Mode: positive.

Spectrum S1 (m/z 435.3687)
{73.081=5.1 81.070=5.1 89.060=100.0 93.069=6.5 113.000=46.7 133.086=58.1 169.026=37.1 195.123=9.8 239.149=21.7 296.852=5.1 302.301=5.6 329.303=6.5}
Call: Likely CCCCCCCCCCCCCCOCCOCCOCCOCCOCCO or a close isomer (C24H50O6, [M+H]+). Estimated probability 0.70. RT 467 s.
Structure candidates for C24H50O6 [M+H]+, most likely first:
  CCCCCCCCCCCCCCOCCOCCOCCOCCOCCO (70%)
  something else (30%)
Assigned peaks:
  m/z 81.070 C6H9+
  m/z 93.069 C7H9+
  m/z 195.123 C8H19O5+
  m/z 239.149 C10H23O6+

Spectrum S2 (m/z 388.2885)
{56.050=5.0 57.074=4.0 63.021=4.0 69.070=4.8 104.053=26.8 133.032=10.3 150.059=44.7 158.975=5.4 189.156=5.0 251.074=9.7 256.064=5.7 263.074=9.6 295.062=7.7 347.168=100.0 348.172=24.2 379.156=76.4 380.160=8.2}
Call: Composition C21H42NO3S+; not identified further. Much of the strong signal is not assigned to this ion. RT 471 s.

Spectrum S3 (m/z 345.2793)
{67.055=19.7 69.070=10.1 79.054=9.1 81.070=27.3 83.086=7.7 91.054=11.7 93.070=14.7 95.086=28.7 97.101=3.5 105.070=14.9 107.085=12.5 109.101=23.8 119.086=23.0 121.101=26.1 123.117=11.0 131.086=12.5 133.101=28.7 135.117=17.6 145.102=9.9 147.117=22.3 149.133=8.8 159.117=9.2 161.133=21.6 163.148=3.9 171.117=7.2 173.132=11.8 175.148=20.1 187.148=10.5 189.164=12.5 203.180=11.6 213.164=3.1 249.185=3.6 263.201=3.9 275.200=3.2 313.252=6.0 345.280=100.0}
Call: Tentatively the lipid FA 22:4;O methyl ester (C23H38O3, [M+H-H2O]+). Estimated probability 0.58. RT 528 s.
Assigned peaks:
  m/z 67.055 C5H7+
  m/z 69.070 C5H9+
  m/z 79.054 C6H7+
  m/z 81.070 C6H9+
  m/z 83.086 C6H11+
  m/z 91.054 C7H7+
  m/z 93.070 C7H9+
  m/z 95.086 C7H11+
  m/z 97.101 C7H13+
  m/z 105.070 C8H9+
  m/z 107.085 C8H11+
  m/z 109.101 C8H13+
  m/z 119.086 C9H11+
  m/z 121.101 C9H13+
  m/z 123.117 C9H15+
  m/z 131.086 C10H11+
  m/z 133.101 C10H13+
  m/z 135.117 C10H15+
  m/z 145.102 C11H13+
  m/z 147.117 C11H15+
  m/z 149.133 C11H17+
  m/z 159.117 C12H15+
  m/z 161.133 C12H17+
  m/z 163.148 C12H19+
  m/z 171.117 C13H15+
  m/z 173.132 C13H17+
  m/z 175.148 C13H19+
  m/z 187.148 C14H19+
  m/z 189.164 C14H21+
  m/z 203.180 C15H23+
  m/z 213.164 C16H21+
  m/z 249.185 C16H25O2+ (loss of C7H12)
  m/z 263.201 C17H27O2+ (loss of C6H10)
  m/z 275.200 C18H27O2+ (loss of C5H10)
  m/z 313.252 C22H33O+ (loss of CH4O)
  m/z 345.280 precursor

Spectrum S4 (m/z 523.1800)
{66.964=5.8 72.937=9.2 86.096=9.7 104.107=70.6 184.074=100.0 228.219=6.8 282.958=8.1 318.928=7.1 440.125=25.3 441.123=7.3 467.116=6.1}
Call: Low-mass fragments fit 104.107 C5H14NO+, 86.096 C5H12N+. Commonly read as 104.107 (choline), though other structures fit. No confident formula. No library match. RT 531 s.

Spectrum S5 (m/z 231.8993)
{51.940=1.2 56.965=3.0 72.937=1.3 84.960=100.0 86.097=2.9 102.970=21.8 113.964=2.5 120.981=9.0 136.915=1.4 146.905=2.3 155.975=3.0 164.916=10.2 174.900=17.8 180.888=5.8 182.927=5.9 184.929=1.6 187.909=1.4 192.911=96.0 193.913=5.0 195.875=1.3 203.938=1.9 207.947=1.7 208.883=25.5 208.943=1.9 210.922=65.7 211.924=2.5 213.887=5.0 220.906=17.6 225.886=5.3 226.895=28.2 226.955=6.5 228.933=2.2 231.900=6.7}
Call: Reads as inorganic or metal-containing ion. Estimated probability 0.80. RT 722 s.

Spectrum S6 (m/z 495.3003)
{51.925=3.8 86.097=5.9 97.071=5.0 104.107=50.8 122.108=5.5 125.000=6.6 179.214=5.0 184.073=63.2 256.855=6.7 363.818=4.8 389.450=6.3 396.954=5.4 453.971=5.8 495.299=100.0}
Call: Low-mass fragments fit 104.107 C5H14NO+, 86.097 C5H12N+. Commonly read as 104.107 (choline), though other structures fit. No confident formula. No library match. RT 542 s.

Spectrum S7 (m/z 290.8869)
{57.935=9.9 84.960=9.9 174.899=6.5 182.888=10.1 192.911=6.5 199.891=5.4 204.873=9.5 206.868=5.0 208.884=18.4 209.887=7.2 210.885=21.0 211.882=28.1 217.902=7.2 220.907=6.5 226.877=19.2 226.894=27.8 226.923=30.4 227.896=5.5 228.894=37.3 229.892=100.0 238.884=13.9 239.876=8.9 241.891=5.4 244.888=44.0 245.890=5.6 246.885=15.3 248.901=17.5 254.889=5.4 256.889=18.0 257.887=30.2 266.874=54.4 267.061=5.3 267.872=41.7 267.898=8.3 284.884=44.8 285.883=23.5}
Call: Reads as inorganic or metal-containing ion. Estimated probability 0.80. RT 726 s.

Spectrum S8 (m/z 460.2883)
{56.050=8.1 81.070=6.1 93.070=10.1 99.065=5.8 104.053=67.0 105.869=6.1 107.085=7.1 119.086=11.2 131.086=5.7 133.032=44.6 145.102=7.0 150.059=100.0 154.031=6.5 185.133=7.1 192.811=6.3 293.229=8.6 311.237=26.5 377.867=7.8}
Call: Probably FA 22:6 amide of methionine, C27H41NO3S, as [M+H]+. Estimated probability 0.73. RT 450 s.
Assigned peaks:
  m/z 56.050 C3H6N+
  m/z 81.070 C6H9+
  m/z 93.070 C7H9+
  m/z 104.053 C4H10NS+
  m/z 107.085 C8H11+
  m/z 119.086 C9H11+
  m/z 131.086 C10H11+
  m/z 133.032 C5H9O2S+
  m/z 145.102 C11H13+
  m/z 150.059 C5H12NO2S+
  m/z 154.031 C7H8NOS+
  m/z 185.133 C14H17+
  m/z 293.229 C19H33S+
  m/z 311.237 C22H31O+

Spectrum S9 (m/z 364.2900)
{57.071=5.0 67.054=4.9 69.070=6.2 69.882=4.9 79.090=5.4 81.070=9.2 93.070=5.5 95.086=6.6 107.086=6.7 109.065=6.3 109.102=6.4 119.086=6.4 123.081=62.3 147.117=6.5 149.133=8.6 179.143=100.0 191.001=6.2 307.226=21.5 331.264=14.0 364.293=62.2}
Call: Low-mass fragments fit 147.117 C11H15+, 123.081 C8H11O+, 119.086 C9H11+, 109.102 C8H13+, 109.065 C7H9O+, 107.086 C8H11+, 95.086 C7H11+, 93.070 C7H9+, 81.070 C6H9+, 69.070 C5H9+, 57.071 C4H9+. No confident formula. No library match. RT 478 s.

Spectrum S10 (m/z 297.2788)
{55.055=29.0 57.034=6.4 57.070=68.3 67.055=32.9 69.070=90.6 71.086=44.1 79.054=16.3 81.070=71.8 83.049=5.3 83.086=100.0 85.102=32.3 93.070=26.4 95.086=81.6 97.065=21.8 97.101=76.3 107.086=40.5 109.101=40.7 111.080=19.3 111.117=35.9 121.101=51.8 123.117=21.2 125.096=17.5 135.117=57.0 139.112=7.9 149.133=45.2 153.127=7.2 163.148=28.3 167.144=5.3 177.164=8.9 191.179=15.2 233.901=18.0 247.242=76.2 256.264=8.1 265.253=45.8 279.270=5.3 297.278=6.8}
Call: Tentatively the lipid FA 18:1 methyl ester (C19H36O2, [M+H]+). Estimated probability 0.65. RT 475 s.
Assigned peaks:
  m/z 55.055 C4H7+
  m/z 57.034 C3H5O+
  m/z 57.070 C4H9+
  m/z 67.055 C5H7+
  m/z 69.070 C5H9+
  m/z 71.086 C5H11+
  m/z 79.054 C6H7+
  m/z 81.070 C6H9+
  m/z 83.049 C5H7O+
  m/z 83.086 C6H11+
  m/z 85.102 C6H13+
  m/z 93.070 C7H9+
  m/z 95.086 C7H11+
  m/z 97.065 C6H9O+
  m/z 97.101 C7H13+
  m/z 107.086 C8H11+
  m/z 109.101 C8H13+
  m/z 111.080 C7H11O+
  m/z 111.117 C8H15+
  m/z 121.101 C9H13+
  m/z 123.117 C9H15+
  m/z 125.096 C8H13O+
  m/z 135.117 C10H15+
  m/z 139.112 C9H15O+
  m/z 149.133 C11H17+
  m/z 153.127 C10H17O+
  m/z 163.148 C12H19+
  m/z 167.144 C11H19O+
  m/z 247.242 C18H31+ (loss of CH6O2)
  m/z 265.253 C18H33O+ (loss of CH4O)
  m/z 297.278 precursor

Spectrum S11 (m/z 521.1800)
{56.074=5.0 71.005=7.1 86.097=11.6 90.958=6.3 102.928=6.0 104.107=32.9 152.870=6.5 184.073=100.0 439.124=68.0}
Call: Low-mass fragments fit 104.107 C5H14NO+, 86.097 C5H12N+. Commonly read as 104.107 (choline), though other structures fit. No confident formula. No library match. RT 531 s.

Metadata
Organism: Mus musculus
MS platform: Q Exactive
Sample: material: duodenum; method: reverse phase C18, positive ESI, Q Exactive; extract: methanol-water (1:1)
Dataset: ABX 3D Mouse Plates 1-16
